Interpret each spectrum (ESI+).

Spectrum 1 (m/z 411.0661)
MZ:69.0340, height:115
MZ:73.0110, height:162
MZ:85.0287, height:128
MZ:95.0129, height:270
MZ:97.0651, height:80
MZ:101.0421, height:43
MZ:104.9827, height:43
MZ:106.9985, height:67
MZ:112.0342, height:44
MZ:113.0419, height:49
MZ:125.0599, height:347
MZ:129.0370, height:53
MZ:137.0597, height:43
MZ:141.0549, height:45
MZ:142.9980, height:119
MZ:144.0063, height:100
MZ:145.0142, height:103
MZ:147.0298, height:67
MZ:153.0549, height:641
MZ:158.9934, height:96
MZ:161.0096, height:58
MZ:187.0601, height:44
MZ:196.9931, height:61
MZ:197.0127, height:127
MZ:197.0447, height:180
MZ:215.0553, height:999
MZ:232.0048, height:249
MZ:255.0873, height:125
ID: Small ions: 153.0549 C8H9O3+, 142.9980 C5H3O5+, 125.0599 C7H9O2+, 97.0651 C6H9O+, 95.0129 C5H3O2+, 85.0287 C4H5O2+, 69.0340 C4H5O+. Ranked ion formulas (unconfirmed): C15H20N2NaO6S2+ (100% of fragment height). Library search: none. Eluted at 6.7 min.

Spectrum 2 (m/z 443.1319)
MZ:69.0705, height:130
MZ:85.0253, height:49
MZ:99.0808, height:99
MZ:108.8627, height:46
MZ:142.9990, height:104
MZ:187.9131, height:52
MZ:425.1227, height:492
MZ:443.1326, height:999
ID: Tentative composition C21H24NaO9+. Eluted at 6.6 min.
Peaks:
m/z 69.0705 C5H9+
m/z 85.0253 C2H6NaO2+
m/z 99.0808 C6H11O+
m/z 425.1227 C21H22NaO8+ loss of H2O
m/z 443.1326 precursor

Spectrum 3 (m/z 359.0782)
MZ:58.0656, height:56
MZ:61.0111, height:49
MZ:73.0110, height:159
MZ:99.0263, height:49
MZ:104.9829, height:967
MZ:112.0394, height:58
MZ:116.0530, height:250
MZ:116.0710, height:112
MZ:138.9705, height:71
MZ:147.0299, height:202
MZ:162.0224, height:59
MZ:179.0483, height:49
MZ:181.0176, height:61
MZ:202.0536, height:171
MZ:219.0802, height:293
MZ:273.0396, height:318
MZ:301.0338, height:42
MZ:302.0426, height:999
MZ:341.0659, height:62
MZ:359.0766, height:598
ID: Small ions: 116.0710 C5H10NO2+, 112.0394 C5H6NO2+, 58.0656 C3H8N+. No confident formula. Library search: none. Eluted at 6.7 min.

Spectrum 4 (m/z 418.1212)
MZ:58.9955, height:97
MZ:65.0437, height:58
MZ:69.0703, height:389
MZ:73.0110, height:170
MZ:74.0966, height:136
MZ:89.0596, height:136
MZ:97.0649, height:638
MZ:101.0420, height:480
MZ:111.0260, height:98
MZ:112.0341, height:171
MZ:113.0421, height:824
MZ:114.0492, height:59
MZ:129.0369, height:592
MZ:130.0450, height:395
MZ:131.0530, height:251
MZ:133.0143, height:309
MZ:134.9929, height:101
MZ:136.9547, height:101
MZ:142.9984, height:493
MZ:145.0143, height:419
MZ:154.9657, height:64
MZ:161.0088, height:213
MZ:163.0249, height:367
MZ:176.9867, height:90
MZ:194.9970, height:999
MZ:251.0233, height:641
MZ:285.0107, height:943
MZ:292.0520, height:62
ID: Small ions: 97.0649 C6H9O+, 89.0596 C4H9O2+, 74.0966 C4H12N+, 69.0703 C5H9+. No confident formula. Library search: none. Eluted at 6.7 min.

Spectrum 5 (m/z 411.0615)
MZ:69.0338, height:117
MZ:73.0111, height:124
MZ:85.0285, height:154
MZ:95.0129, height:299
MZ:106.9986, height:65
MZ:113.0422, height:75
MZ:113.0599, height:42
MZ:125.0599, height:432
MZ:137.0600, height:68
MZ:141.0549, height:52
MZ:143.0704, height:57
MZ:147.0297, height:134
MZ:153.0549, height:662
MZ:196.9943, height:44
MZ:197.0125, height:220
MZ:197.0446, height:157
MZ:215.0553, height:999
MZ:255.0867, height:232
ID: Small ions: 153.0549 C8H9O3+, 143.0704 C7H11O3+, 141.0549 C7H9O3+, 137.0600 C8H9O2+, 125.0599 C7H9O2+, 95.0129 C5H3O2+, 85.0285 C4H5O2+, 69.0338 C4H5O+. Ranked ion formulas (unconfirmed): C15H15N4O8S+ (92% of fragment height). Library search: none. Eluted at 6.7 min.

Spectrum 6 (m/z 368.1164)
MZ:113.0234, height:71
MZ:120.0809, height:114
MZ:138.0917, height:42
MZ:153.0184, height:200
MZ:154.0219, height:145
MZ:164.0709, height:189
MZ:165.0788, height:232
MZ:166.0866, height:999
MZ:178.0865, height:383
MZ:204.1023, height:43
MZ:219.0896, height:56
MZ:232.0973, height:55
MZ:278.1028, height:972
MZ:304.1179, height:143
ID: Ranked ion formulas (unconfirmed): C17H22NO6S+ (88% of fragment height). The first would be C17H21NO6S as [M+H]+. Assuming C17H22NO6S+: fragments: 304.1179 C16H18NO5+, 278.1028 C14H16NO5+, 232.0973 C13H14NO3+, 204.1023 C12H14NO2+, 178.0865 C10H12NO2+, 166.0866 C9H12NO2+, 164.0709 C9H10NO2+, 153.0184 C7H5O4+, 138.0917 C8H12NO+, 120.0809 C8H10N+, 113.0234 C5H5O3+. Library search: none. Eluted at 6.8 min.

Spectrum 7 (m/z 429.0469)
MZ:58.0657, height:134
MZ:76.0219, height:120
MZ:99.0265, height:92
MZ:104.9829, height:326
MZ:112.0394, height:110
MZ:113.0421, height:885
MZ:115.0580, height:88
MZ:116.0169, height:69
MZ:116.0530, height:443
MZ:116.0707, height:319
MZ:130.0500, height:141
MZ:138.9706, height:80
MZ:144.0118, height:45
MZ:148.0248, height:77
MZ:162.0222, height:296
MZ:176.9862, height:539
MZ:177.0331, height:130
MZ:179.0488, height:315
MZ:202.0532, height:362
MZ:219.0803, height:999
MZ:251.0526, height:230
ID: Small ions: 130.0500 C5H8NO3+, 116.0707 C5H10NO2+, 112.0394 C5H6NO2+, 58.0657 C3H8N+. No confident formula. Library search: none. Eluted at 6.6 min.

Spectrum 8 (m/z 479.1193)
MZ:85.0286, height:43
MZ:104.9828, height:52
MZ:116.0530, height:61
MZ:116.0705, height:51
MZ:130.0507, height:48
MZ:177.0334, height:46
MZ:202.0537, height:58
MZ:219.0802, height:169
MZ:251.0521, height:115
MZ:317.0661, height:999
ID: Neutral losses: C6H10O5 to 317.0661. Small ions: 116.0705 C5H10NO2+. No confident formula. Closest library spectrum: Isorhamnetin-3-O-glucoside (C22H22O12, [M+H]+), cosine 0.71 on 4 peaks; too weak to name it. Eluted at 6.7 min.

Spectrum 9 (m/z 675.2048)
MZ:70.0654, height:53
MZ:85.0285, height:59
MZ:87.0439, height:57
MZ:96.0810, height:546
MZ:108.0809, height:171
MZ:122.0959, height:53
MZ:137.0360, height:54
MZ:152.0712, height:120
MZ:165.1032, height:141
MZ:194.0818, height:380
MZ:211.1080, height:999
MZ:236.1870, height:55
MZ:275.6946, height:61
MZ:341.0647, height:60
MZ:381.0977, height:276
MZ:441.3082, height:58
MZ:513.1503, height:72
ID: Small ions: 152.0712 C8H10NO2+, 108.0809 C7H10N+, 96.0810 C6H10N+, 87.0439 C4H7O2+, 85.0285 C4H5O2+, 70.0654 C4H8N+. No confident formula. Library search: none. Eluted at 6.8 min.

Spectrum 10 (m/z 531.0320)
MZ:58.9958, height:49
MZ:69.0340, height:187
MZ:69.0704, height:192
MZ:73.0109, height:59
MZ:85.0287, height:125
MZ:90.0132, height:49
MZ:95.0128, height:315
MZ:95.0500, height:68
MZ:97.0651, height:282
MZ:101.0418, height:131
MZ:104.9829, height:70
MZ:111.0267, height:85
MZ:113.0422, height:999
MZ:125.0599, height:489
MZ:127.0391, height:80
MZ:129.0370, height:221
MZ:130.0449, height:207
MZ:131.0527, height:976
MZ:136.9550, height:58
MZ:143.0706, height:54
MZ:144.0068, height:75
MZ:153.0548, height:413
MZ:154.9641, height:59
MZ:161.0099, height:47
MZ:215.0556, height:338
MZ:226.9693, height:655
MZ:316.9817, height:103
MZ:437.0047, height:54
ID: Small ions: 153.0548 C8H9O3+, 143.0706 C7H11O3+, 127.0391 C6H7O3+, 125.0599 C7H9O2+, 97.0651 C6H9O+, 95.0128 C5H3O2+, 85.0287 C4H5O2+, 69.0704 C5H9+, 69.0340 C4H5O+. No confident formula. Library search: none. Eluted at 6.8 min.

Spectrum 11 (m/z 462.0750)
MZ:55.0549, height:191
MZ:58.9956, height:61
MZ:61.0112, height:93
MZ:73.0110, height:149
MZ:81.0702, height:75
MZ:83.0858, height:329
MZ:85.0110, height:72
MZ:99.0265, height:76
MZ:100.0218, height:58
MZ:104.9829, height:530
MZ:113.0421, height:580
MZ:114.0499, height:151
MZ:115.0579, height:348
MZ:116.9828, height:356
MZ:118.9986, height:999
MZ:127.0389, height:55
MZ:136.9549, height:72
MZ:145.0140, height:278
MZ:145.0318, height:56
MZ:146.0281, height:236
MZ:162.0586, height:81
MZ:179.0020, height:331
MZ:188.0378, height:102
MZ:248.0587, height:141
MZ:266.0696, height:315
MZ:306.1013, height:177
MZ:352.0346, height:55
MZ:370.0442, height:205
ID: Small ions: 127.0389 C6H7O3+, 83.0858 C6H11+, 81.0702 C6H9+, 55.0549 C4H7+. Ranked ion formulas (unconfirmed): C14H24NO12S2+ (89% of fragment height). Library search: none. Eluted at 6.7 min.

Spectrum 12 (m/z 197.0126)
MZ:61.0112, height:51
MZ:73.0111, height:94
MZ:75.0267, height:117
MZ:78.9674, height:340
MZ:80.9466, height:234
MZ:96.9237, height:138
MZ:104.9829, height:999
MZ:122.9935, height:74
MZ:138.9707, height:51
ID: Tentative composition C6H13OS3+. Eluted at 6.8 min.
Ranked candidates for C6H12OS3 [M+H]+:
C=CC[S+]([O-])C(CS)CS (in silico), p=9%
CC=CSSSCC(C)O (in silico), p=3%
not listed, p=88%
Peaks:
m/z 61.0112 C2H5S+
m/z 73.0111 C3H5S+
m/z 75.0267 C3H7S+
m/z 78.9674 CH3S2+
m/z 80.9466 HOS2+
m/z 104.9829 C3H5S2+ loss of C3H8OS
m/z 122.9935 C3H7OS2+ loss of C3H6S
m/z 138.9707 C3H7S3+ loss of C3H6O

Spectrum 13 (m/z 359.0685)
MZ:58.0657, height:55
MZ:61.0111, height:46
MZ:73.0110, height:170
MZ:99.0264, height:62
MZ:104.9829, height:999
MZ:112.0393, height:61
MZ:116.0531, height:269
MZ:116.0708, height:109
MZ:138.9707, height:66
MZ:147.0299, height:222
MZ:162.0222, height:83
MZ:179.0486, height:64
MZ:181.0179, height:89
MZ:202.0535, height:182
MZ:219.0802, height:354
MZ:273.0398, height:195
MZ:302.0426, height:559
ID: Small ions: 116.0708 C5H10NO2+, 112.0393 C5H6NO2+, 58.0657 C3H8N+. No confident formula. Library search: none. Eluted at 6.7 min.

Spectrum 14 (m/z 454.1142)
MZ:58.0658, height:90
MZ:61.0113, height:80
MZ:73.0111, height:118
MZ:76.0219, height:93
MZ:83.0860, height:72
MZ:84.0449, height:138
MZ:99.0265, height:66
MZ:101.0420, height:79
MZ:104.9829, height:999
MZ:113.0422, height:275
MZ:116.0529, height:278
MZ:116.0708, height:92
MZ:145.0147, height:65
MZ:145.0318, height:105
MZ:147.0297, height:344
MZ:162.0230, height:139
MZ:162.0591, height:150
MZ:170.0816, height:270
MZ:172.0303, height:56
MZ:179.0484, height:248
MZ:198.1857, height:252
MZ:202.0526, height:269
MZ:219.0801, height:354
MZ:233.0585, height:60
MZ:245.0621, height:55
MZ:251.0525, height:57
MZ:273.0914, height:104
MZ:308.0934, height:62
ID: Small ions: 170.0816 C8H12NO3+, 116.0708 C5H10NO2+, 84.0449 C4H6NO+, 83.0860 C6H11+, 58.0658 C3H8N+. Ranked ion formulas (unconfirmed): C24H24NO4S2+ (84% of fragment height). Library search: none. Eluted at 6.7 min.

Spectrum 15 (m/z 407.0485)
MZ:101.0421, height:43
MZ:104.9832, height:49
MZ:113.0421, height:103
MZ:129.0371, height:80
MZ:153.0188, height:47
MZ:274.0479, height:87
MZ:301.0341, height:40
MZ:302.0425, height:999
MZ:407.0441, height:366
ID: Ranked ion formulas (unconfirmed): C16H15N4O5S2+ (97% of fragment height). The first would be C16H14N4O5S2 as [M+H]+. Assuming C16H15N4O5S2+: peaks explained: 302.0425 C14H12N3OS2+, 274.0479 C13H12N3S2+, 153.0188 C7H5O4+, 129.0371 C6H9OS+, 113.0421 C6H9S+, 104.9832 C3H5S2+, 101.0421 C5H9S+. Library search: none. Eluted at 6.8 min.

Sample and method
MS platform: Q Exactive
This injection: extract: methanol-water 4:1; material: Onions; method: reverse phase C18, positive ESI, Q Exactive
Project: Burger ingredients common human diet
